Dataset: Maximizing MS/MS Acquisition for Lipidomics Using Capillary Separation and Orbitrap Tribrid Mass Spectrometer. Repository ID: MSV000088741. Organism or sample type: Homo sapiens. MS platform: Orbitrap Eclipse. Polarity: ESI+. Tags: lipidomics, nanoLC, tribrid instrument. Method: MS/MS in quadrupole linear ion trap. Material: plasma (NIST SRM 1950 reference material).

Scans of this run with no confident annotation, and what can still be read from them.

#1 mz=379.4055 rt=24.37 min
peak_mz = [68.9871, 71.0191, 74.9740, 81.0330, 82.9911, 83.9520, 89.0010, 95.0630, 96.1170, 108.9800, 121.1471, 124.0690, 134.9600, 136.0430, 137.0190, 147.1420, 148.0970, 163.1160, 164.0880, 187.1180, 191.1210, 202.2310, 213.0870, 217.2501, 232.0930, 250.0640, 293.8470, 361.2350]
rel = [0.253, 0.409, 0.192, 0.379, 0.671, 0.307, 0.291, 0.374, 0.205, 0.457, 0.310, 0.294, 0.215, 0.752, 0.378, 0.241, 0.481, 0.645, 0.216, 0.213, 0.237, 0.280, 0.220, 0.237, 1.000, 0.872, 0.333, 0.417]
No formula scored well. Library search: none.

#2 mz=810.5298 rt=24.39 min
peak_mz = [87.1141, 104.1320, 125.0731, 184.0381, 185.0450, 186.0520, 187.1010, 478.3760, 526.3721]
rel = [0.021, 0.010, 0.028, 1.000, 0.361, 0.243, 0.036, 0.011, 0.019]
Ion formula probably C44H77NO10P+. Class: Glycerophospholipids. This scan alone may not settle the call. (p = 0.86).
Ranked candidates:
- 0.08 CCCCCCCCCCCCCCCC(=O)OCC(COP(=O)([O-])OCC[N+](C)(C)C)OC(=O)CCCC=CCC1C=CC(=O)C1=CC1OC1CCCCC as [M+H]+
- 0.07 CCCCCC(=O)C=CC=CCCCCCCCC(=O)OCC(COP(=O)(O)OCC[N+](C)(C)C)OC(=O)CCCCCCCCc1oc(CCC)c(C)c1C as [M+H]+
- 0.06 CCC=CCC(O)C=CC=CCCCCCCCC(=O)OC(COC(=O)CCCCCCCCc1oc(CCC)c(C)c1C)COP(=O)(O)OCC[N+](C)(C)C as [M+H]+
- 0.06 CCC=CCC=CC=CC(O)CCCCCCCC(=O)OC(COC(=O)CCCCCCCCc1oc(CCC)c(C)c1C)COP(=O)(O)OCC[N+](C)(C)C as [M+H]+
- 0.05 CCCCCC=CC=CC(=O)CCCCCCCC(=O)OCC(COP(=O)(O)OCC[N+](C)(C)C)OC(=O)CCCCCCCCc1oc(CCC)c(C)c1C as [M+H]+
- 0.68 none of these

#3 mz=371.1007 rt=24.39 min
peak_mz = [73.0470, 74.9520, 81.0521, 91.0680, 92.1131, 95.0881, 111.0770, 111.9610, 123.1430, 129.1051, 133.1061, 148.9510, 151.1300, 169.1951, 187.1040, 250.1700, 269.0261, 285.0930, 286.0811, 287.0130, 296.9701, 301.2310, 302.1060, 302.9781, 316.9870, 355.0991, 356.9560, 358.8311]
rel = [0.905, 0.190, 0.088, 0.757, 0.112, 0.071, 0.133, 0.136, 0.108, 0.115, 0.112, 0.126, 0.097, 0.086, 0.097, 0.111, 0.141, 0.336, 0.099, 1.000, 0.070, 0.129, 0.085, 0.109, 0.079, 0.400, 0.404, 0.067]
No formula scored well. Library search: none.

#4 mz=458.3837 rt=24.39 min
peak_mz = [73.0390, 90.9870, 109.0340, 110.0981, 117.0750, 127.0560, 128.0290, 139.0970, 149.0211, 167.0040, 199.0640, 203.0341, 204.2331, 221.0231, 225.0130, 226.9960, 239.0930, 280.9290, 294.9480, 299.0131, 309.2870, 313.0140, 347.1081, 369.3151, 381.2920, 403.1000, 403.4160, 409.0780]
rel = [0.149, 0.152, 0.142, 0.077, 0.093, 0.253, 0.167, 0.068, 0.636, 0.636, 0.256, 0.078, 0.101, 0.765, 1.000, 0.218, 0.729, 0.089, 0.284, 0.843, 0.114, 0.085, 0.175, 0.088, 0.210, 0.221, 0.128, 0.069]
No formula scored well. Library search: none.

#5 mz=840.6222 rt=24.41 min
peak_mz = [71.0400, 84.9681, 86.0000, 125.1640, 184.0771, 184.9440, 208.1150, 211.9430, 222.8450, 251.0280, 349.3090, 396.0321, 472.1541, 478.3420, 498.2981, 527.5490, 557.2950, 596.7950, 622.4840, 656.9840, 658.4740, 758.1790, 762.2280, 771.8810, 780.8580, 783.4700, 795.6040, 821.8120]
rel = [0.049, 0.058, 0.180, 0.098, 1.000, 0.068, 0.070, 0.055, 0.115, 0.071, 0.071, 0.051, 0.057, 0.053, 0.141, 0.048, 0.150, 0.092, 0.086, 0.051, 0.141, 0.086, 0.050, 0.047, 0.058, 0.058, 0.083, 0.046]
Ion formula probably C46H87N3O8P+. This ion alone may not settle the call.

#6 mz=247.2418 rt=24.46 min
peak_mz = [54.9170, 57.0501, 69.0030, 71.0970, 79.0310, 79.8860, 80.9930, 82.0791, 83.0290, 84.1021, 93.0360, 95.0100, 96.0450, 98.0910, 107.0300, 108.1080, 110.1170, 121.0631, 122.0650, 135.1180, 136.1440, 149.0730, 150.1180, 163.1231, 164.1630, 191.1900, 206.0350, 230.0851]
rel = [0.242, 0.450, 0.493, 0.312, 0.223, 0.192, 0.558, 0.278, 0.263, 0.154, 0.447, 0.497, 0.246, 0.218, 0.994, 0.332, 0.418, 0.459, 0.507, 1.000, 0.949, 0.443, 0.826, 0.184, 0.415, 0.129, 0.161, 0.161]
No formula scored well. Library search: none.

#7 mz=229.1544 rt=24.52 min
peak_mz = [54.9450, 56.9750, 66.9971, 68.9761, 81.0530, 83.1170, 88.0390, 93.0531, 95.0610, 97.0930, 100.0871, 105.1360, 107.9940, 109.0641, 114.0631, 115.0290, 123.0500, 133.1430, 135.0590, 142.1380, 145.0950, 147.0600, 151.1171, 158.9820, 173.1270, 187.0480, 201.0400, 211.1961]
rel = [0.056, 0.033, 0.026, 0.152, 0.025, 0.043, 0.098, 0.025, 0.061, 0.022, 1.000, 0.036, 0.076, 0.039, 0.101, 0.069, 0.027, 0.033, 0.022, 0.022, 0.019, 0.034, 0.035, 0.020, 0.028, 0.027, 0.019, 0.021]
No formula scored well. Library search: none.

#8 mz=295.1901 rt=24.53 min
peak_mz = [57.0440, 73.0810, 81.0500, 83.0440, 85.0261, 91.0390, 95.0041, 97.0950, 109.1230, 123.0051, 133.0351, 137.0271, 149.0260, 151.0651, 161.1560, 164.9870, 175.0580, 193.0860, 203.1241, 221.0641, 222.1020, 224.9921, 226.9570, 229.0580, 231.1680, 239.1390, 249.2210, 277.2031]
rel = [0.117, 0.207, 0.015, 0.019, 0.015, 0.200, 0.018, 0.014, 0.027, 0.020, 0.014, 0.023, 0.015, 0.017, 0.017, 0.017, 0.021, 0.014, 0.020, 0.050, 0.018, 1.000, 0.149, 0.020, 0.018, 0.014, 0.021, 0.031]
No formula scored well. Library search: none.

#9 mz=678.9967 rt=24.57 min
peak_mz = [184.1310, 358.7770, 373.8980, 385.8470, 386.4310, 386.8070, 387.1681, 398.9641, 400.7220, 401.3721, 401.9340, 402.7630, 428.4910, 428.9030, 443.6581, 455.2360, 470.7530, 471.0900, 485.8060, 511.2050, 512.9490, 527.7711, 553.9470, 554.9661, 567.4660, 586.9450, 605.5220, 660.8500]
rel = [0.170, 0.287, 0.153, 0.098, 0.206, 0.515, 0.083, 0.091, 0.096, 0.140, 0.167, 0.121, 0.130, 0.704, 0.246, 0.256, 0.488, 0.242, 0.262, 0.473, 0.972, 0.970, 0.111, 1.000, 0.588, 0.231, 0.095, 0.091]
Likely inorganic or metal-containing ion. (p = 0.65)

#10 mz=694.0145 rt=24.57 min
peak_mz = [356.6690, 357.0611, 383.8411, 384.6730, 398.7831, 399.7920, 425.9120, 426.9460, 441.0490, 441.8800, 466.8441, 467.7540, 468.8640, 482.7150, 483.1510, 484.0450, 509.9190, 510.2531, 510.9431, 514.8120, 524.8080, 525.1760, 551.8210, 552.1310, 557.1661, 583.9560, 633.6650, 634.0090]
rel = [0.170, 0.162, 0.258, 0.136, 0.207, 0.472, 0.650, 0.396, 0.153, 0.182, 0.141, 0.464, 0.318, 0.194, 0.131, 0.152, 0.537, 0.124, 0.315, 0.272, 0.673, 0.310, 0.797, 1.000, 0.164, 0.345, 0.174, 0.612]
Likely inorganic or metal-containing ion. (p = 0.65)

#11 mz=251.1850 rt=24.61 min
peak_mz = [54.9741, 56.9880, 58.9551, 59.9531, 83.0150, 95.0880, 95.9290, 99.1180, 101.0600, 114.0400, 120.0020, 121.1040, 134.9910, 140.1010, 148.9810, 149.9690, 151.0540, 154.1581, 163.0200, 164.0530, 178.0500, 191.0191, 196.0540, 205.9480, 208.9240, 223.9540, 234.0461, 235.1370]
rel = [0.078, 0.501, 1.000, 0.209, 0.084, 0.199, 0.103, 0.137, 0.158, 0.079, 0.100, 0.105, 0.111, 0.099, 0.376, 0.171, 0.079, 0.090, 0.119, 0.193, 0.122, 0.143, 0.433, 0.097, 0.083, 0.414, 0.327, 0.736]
No formula scored well. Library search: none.

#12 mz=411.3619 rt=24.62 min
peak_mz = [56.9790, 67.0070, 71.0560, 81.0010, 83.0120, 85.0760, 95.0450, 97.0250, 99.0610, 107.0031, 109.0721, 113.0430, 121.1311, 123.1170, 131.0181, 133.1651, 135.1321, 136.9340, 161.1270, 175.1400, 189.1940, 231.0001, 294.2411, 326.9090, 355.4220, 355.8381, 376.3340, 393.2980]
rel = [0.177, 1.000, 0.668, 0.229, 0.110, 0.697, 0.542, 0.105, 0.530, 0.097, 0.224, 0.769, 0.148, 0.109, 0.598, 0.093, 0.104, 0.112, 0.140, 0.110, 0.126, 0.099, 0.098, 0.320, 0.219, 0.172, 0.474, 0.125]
No formula scored well. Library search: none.

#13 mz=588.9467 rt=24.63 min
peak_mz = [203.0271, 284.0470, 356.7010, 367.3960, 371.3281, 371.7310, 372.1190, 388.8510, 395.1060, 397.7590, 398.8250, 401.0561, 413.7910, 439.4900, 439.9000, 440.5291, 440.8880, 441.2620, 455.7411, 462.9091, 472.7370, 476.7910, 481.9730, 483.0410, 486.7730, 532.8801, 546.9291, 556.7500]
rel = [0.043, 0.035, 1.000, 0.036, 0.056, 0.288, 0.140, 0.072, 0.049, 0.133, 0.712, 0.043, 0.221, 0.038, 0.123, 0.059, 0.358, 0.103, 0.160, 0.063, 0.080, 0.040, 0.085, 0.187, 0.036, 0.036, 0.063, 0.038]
Likely inorganic or metal-containing ion. (p = 0.65)

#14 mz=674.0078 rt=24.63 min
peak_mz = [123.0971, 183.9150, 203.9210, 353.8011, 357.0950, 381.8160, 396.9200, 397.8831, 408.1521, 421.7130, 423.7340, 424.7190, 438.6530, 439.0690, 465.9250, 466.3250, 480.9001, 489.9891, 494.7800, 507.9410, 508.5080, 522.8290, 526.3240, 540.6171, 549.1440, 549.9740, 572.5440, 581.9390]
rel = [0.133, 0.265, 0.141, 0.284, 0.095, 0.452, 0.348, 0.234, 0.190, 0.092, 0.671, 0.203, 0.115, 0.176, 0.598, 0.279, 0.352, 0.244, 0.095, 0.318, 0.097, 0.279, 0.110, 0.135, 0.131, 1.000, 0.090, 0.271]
Likely inorganic or metal-containing ion. (p = 0.65)

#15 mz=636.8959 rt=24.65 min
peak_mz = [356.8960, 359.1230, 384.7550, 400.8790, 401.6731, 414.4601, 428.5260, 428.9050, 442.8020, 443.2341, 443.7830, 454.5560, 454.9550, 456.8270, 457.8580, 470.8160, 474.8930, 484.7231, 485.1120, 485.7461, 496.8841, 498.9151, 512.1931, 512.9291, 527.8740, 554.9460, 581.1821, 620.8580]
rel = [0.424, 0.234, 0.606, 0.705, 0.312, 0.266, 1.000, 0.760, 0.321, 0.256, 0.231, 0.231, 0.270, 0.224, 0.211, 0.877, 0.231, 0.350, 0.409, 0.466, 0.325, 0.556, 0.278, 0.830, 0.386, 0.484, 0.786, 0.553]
Likely inorganic or metal-containing ion. (p = 0.65)

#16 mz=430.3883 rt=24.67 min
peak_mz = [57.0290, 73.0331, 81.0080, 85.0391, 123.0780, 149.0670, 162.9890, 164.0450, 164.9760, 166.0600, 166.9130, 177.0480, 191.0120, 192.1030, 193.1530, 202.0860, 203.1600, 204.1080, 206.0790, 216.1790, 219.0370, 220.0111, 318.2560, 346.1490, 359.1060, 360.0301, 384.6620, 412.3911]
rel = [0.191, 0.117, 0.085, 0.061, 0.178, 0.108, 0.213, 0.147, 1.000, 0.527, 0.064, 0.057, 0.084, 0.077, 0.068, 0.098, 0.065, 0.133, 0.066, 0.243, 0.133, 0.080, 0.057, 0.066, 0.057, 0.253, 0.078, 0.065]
No formula scored well. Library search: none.

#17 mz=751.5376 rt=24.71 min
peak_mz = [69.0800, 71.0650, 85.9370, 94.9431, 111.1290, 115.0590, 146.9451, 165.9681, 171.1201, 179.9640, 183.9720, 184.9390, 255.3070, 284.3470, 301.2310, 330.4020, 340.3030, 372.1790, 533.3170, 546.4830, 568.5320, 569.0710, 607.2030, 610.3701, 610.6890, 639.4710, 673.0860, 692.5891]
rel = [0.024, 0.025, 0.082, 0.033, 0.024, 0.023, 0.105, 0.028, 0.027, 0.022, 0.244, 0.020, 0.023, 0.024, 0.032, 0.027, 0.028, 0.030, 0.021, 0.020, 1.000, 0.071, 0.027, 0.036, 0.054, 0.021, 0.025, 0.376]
Ion formula probably C42H76N2O7P+. This ion alone may not settle the call. (p = 0.55)

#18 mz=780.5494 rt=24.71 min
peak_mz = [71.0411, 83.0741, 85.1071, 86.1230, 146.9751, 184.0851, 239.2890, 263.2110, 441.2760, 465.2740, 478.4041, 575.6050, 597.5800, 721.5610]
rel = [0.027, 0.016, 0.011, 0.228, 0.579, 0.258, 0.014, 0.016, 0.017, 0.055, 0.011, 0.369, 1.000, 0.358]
Ion formula probably C42H80NNaO8P+. This scan alone may not settle the call.

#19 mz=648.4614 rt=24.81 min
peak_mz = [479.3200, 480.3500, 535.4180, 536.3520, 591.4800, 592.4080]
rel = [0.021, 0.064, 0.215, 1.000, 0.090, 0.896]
Ion formula probably C42H64O3P+. What was isolated is the M+1 isotope of that ion.
